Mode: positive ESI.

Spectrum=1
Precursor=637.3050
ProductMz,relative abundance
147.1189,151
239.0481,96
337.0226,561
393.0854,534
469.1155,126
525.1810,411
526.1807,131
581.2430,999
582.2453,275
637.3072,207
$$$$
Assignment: Best ion formula, uncertain: C33H51O8P2+. RT 7.6 min.
Peak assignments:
- 637.3072 precursor
- 581.2430 C29H43O8P2+ (C4H8 lost)
- 525.1810 C25H35O8P2+
- 393.0854 C15H23O8P2+
- 239.0481 C11H12O4P+
- 147.1189 C11H15+
Chance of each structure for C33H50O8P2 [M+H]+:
- CC(C)(C)c1ccc(OP2(=O)OCC3(CO2)COP(=O)(Oc2ccc(C(C)(C)C)cc2C(C)(C)C)OC3)c(C(C)(C)C)c1: 0.47
- other: 0.53

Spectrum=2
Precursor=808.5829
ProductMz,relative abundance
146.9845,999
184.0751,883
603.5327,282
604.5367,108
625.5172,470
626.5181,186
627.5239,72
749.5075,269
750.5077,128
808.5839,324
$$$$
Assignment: Best ion formula, uncertain: C44H84NNaO8P+. Likely class: Glycerophospholipids. This scan alone may not settle the call. RT 7.7 min.
Peak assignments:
- 808.5839 precursor
- 750.5077 C40H74NNaO8P+ (C4H10 lost)
- 749.5075 C41H75NaO8P+ (C3H9N lost)
- 146.9845 C4H4O4P+

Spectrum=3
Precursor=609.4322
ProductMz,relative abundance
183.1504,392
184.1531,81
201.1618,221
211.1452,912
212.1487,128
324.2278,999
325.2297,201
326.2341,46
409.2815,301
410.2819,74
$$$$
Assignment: C31H57N6O6+; most likely C31H56N6O6 as [M+H]+. No structure assigned. RT 5.6 min.
Peak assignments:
- 211.1452 C11H19N2O2+
- 201.1618 C10H21N2O2+
- 183.1504 C10H19N2O+
Chance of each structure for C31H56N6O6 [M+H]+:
- CCC(C)C(NC(=O)C1CCCN1)C(=O)NC(CC(C)C)C(=O)NC(C)(C)C(=O)N1CCCC1C(=O)NC(CO)C(C)C: 0.13
- other: 0.87

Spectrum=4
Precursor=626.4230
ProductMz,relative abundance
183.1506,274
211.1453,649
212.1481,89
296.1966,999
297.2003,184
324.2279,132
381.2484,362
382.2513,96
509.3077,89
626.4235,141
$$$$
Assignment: Best ion formula, uncertain: C30H56N7O7+. RT 6.6 min.
Peak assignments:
- 626.4235 precursor
- 509.3077 C24H41N6O6+
- 381.2484 C14H33N6O6+
- 211.1453 C11H19N2O2+
- 183.1506 C10H19N2O+
Chance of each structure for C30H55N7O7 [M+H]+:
- CC(C)CC(CO)NC(=O)C(CCC(N)=O)NC(=O)C(C)(C)NC(=O)C(C)(C)NC(=O)C(CC(C)C)NC(=O)C1CCCN1 (in silico): 0.10
- other: 0.90

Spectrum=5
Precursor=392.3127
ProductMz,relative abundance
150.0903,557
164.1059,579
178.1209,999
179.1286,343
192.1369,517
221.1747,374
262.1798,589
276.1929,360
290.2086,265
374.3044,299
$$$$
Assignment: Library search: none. Candidate ion formulas, none certain: C19H42N3O5+ (score 0.33, explains 88%). Losses from the precursor: H2O to 374.3044. RT 7.0 min.

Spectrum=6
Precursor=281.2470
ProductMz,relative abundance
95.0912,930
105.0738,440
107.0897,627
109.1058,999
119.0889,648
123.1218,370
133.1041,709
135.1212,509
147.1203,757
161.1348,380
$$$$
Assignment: The ion is C18H33O2+. This scan alone may not settle the call. Much of the strong signal is not assigned to this ion. RT 7.4 min.

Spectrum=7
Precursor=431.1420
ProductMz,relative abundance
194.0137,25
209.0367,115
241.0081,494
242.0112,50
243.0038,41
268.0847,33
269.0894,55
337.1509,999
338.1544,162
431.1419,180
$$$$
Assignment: Best ion formula, uncertain: C20H28N2NaO3S2+. RT 5.6 min.

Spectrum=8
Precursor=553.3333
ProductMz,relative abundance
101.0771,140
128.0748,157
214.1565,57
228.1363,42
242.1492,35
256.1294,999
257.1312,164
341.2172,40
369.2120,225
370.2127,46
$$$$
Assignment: Best ion formula, uncertain: C26H45N6O7+. This scan alone may not settle the call. RT 6.1 min.
Peak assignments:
- 369.2120 C12H29N6O7+
- 256.1294 C11H18N3O4+
- 228.1363 C10H18N3O3+
- 214.1565 C10H20N3O2+

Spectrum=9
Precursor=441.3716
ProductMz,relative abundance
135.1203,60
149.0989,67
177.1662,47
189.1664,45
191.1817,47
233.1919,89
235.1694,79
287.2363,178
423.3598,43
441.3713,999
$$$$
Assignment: The ion is C30H49O2+. This scan alone may not settle the call. RT 8.2 min.

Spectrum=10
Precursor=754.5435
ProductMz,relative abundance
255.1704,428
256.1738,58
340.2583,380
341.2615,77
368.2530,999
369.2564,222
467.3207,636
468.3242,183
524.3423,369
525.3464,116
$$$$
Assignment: [M+H]+ of C38H71N7O8; a weak lead is Hypocrin NPDG C, CCCCCCCC(=O)NC(C)(C)C(=O)NCC(=O)NC(CC(C)C)C(=O)NC(C)(C)C(=O)NCC(=O)NC(C(=O)NC(CO)CC(C)C)C(C)CC or something close to it. Likely class: Polypeptides. RT 6.0 min.
Peak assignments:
- 524.3423 C21H46N7O8+
- 467.3207 C19H43N6O7+
- 368.2530 C14H34N5O6+
- 340.2583 C13H34N5O5+

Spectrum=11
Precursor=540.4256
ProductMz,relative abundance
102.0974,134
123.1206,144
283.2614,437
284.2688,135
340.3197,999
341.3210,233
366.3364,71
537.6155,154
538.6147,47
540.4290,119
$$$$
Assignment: The ion is C31H58NO6+. This scan alone may not settle the call. RT 6.8 min.

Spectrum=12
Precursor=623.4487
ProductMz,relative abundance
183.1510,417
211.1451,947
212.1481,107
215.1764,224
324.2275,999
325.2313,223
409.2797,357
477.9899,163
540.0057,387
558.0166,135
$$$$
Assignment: [M+H]+ of C32H58N6O6; a weak lead is CCC(C)C(NC(=O)C1CCCN1)C(=O)NC(CC(C)C)C(=O)NC(C)(C)C(=O)N1CCCC1C(=O)NC(CO)CC(C)C or something close to it. RT 6.1 min.
Peak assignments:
- 409.2797 C16H37N6O6+
- 215.1764 C11H23N2O2+
- 211.1451 C11H19N2O2+
- 183.1510 C10H19N2O+
Chance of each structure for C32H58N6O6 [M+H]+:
- CCC(C)C(NC(=O)C1CCCN1)C(=O)NC(CC(C)C)C(=O)NC(C)(C)C(=O)N1CCCC1C(=O)NC(CO)CC(C)C: 0.20
- other: 0.80

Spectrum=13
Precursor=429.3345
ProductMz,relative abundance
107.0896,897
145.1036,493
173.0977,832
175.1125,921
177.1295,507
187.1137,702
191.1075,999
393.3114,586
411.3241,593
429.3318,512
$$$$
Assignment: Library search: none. No confident formula. RT 8.1 min.

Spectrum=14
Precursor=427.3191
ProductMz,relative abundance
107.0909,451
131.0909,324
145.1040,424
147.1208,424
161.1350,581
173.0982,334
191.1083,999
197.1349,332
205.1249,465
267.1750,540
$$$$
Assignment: The ion is C28H43O3+. Much of the strong signal is not assigned to this ion. RT 7.1 min.

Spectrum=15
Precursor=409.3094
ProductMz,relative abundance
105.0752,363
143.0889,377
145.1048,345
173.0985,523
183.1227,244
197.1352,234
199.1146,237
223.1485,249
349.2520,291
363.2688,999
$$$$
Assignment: Best ion formula, uncertain: C28H41O2+. Much of the strong signal is not assigned to this ion. RT 7.1 min.

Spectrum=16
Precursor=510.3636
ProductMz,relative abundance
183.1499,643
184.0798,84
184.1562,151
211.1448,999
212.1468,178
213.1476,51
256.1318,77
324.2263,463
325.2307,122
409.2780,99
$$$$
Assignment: Best ion formula, uncertain: C26H48N5O5+. RT 5.5 min.
Peak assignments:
- 324.2263 C12H30N5O5+
- 256.1318 C11H18N3O4+
- 211.1448 C11H19N2O2+
- 183.1499 C10H19N2O+

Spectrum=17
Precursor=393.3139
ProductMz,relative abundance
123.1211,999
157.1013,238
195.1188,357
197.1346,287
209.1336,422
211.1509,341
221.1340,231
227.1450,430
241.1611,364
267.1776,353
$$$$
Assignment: Best ion formula, uncertain: C28H41O+. RT 7.6 min.
Peak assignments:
- 267.1776 C19H23O+
- 241.1611 C17H21O+
- 227.1450 C16H19O+
- 221.1340 C17H17+
- 211.1509 C16H19+
- 209.1336 C16H17+
- 197.1346 C15H17+
- 195.1188 C15H15+
- 157.1013 C12H13+

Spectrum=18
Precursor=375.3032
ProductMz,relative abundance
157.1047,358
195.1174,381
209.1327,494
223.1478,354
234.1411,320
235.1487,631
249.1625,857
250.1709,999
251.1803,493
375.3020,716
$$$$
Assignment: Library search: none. Candidate ion formulas, none certain: C20H43N2O2S+ (score 0.40, explains 80%). RT 8.0 min.

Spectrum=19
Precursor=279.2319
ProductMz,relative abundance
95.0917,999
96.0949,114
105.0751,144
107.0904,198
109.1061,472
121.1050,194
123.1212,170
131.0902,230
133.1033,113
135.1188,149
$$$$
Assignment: The ion is C18H31O2+. This scan alone may not settle the call. Much of the strong signal is not assigned to this ion. RT 7.2 min.

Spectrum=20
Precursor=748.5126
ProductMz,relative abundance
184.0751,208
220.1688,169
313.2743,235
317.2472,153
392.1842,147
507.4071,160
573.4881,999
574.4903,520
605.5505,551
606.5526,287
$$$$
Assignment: C39H75NO10P+; most likely C39H74NO10P as [M+H]+. No structure assigned. Likely class: Glycerophospholipids. RT 8.2 min.
Peak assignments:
- 606.5526 C38H72NO4+
- 573.4881 C37H65O4+
- 507.4071 C31H55O5+
- 392.1842 C17H31NO7P+
- 317.2472 C21H33O2+
- 313.2743 C19H37O3+
- 184.0751 C5H15NO4P+

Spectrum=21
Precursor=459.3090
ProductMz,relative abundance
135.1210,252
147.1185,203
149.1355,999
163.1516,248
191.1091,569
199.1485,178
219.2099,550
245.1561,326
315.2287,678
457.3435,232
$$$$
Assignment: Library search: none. No confident formula. By mass alone: 147.1185 C11H15+. RT 7.3 min.

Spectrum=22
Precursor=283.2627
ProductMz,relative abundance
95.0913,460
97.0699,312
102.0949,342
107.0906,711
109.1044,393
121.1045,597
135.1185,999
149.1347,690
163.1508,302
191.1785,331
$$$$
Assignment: Best ion formula, uncertain: C18H35O2+. This scan alone may not settle the call. Much of the strong signal is not assigned to this ion. RT 7.8 min.

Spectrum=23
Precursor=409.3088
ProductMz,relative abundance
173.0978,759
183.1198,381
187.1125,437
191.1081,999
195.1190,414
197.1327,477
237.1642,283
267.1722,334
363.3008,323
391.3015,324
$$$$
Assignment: Best ion formula, uncertain: C28H41O2+. RT 8.0 min.
Peak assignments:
- 391.3015 C28H39O+ (H2O lost)
- 237.1642 C18H21+
- 197.1327 C15H17+
- 195.1190 C15H15+
- 191.1081 C12H15O2+
- 187.1125 C13H15O+
- 173.0978 C12H13O+
Chance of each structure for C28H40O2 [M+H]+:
- Ganodermaside B, CC(C)C(C)C=CC(C)C1CC(O)C2=C3C=CC4=CC(=O)CCC4(C)C3CCC21C: 0.14
- gymnasterone C, CC(C)C(C)C=CC(C)C1CC(=O)C2=C3C=CC4=CC(O)CCC4(C)C3CCC21C: 0.03
- other: 0.83

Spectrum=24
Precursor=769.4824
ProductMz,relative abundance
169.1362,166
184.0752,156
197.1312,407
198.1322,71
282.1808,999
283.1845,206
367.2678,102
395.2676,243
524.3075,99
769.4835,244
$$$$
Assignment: Best ion formula, uncertain: C36H65N8O10+. RT 6.7 min.

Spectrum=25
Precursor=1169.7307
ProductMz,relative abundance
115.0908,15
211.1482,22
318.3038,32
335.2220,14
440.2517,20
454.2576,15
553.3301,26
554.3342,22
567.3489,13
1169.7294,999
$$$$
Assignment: C56H98N12NaO13+; most likely C56H98N12O13 as [M+Na]+. No structure assigned. This ion alone may not settle the call. RT 5.5 min.
Peak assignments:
- 1169.7294 precursor
- 318.3038 C18H40NO3+

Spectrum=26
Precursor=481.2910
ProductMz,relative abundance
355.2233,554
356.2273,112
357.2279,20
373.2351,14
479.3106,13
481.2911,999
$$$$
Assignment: Best ion formula, uncertain: C28H42NaO5+. This scan alone may not settle the call. RT 7.3 min.

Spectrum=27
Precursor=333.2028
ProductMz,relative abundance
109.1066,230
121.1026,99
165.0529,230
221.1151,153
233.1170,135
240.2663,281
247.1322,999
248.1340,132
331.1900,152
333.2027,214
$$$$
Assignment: Best ion formula, uncertain: C18H30NaO4+. RT 6.5 min.
Peak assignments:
- 333.2027 precursor
- 247.1322 C13H20NaO3+ (C5H10O lost)
- 233.1170 C12H18NaO3+
- 221.1151 C11H18NaO3+
- 165.0529 C7H10NaO3+
- 121.1026 C9H13+

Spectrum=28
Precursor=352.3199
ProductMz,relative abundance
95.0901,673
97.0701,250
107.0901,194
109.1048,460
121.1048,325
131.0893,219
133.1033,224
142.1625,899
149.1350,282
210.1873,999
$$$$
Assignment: Best ion formula, uncertain: C22H42NO2+. This scan alone may not settle the call. Much of the strong signal is not assigned to this ion. RT 7.0 min.

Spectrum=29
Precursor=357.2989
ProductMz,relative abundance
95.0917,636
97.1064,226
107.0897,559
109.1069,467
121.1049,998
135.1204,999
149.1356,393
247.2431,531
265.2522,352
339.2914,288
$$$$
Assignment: The ion is C21H41O4+. This scan alone may not settle the call. Much of the strong signal is not assigned to this ion. RT 7.4 min.

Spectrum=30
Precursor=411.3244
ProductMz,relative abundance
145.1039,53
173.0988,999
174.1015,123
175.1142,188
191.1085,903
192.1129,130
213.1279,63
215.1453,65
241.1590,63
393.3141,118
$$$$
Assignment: The ion is C28H43O2+. This scan alone may not settle the call. Much of the strong signal is not assigned to this ion. RT 7.8 min.

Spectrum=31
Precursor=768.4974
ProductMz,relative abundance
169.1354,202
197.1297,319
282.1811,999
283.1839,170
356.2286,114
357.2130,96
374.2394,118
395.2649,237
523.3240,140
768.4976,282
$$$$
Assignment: Best ion formula, uncertain: C36H66N9O9+. RT 6.6 min.
Peak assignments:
- 768.4976 precursor
- 197.1297 C10H17N2O2+
- 169.1354 C9H17N2O+

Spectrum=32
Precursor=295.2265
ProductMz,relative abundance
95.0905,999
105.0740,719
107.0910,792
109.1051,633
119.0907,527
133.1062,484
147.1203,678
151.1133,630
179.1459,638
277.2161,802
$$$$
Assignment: The ion is C18H31O3+. This scan alone may not settle the call. Much of the strong signal is not assigned to this ion. RT 6.2 min.

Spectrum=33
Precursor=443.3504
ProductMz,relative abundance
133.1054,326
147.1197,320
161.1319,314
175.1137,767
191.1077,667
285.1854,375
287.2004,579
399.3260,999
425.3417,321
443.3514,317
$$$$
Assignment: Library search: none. No confident formula. Losses from the precursor: H2O to 425.3417. RT 5.7 min.

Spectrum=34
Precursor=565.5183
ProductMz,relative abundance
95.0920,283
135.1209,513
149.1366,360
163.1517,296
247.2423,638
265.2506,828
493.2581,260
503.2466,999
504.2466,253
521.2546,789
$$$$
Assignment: Best ion formula, uncertain: C36H69O4+. RT 7.8 min.

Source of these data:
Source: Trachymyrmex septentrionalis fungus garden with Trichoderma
MS platform: impact
Material: fungus garden
Treatment: Trichoderma sp. JKS1884
Extract: dichloromethane-methanol 2:1
Title: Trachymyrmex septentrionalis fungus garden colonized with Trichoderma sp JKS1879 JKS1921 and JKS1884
